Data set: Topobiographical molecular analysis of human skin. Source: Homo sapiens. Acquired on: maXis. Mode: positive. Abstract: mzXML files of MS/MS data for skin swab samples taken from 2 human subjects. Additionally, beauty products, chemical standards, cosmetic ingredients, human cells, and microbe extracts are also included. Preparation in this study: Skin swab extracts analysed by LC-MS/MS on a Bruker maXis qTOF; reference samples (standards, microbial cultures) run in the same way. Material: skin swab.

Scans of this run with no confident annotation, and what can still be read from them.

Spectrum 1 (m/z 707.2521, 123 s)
365.132 = 999; 366.137 = 318; 289.067 = 101; 579.148 = 78; 123.041 = 68 = C5H8NaO2+
139.038 = 68 = C7H7O3+; 367.136 = 65; 283.057 = 45; 423.140 = 43; 526.602 = 43
529.087 = 41; 120.046 = 40; 163.037 = 40; 291.082 = 40; 376.076 = 40
551.089 = 40; 177.027 = 38; 243.100 = 38
Best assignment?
Ion formula probably C32H44NaO16+.

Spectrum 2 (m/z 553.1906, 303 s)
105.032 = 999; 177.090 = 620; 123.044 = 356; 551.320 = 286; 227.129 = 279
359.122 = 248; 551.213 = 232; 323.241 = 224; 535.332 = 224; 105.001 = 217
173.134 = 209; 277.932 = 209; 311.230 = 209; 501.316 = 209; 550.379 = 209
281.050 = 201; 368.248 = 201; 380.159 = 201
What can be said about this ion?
Ion formula probably C26H33O13+.

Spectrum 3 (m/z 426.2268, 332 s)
191.104 = 999 = C12H15O2+; 177.088 = 568 = C11H13O2+; 119.049 = 220 = C8H7O+; 192.109 = 166; 391.209 = 164
273.171 = 160; 105.030 = 99; 341.120 = 84; 129.052 = 80 = C6H9O3+; 136.921 = 77
111.042 = 73 = C6H7O2+; 123.044 = 71 = C7H7O2+; 424.203 = 71; 409.226 = 68; 178.093 = 65
274.172 = 63; 291.197 = 63; 392.219 = 61
Best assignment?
Ion formula probably C25H32NO5+. This spectrum alone may not be enough to confirm it.

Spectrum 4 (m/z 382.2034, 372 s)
177.090 = 999 = C11H13O2+; 105.032 = 307 = C7H5O+; 178.094 = 192; 243.157 = 132 = C13H23O4+ (C10H5N lost); 101.058 = 61 = C5H9O2+
171.099 = 54 = C9H15O3+; 129.056 = 48; 91.054 = 43 = C7H7+; 105.131 = 41; 282.017 = 41
319.202 = 40; 356.223 = 38; 152.109 = 37; 364.329 = 37; 111.042 = 35
113.058 = 35; 123.049 = 35; 297.239 = 35
Best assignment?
Ion formula probably C23H28NO4+.

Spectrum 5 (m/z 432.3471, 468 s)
309.276 = 999 = C20H37O2+ (C7H9NO lost); 310.279 = 365; 311.278 = 129; 251.046 = 101; 151.093 = 87
263.198 = 52 = C17H27O2+ (C10H19NO lost); 163.137 = 46; 413.386 = 46; 95.050 = 44 = C6H7O+; 354.192 = 44
189.112 = 42; 245.096 = 42; 265.247 = 42; 369.252 = 42; 415.340 = 42
133.079 = 40; 145.122 = 40 = C8H17O2+; 243.828 = 40
Best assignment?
Ion formula probably C27H46NO3+.

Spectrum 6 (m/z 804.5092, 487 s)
459.321 = 999; 365.132 = 675 = C29H17+; 341.268 = 606 = C20H37O4+; 788.531 = 574; 429.252 = 531 = C33H33+
111.043 = 524 = C6H7O2+; 129.052 = 524 = C6H9O3+; 460.326 = 518 = C24H46NO7+; 215.126 = 512 = C11H19O4+; 643.365 = 462 = C33H55O12+ (C8H19NO2 lost)
101.058 = 400 = C5H9O2+; 787.512 = 368; 769.504 = 344; 147.059 = 325; 430.250 = 300 = C32H32N+
644.373 = 300; 683.364 = 287; 469.241 = 268 = C24H37O9+
Which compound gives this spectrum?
Ion formula probably C41H74NO14+.
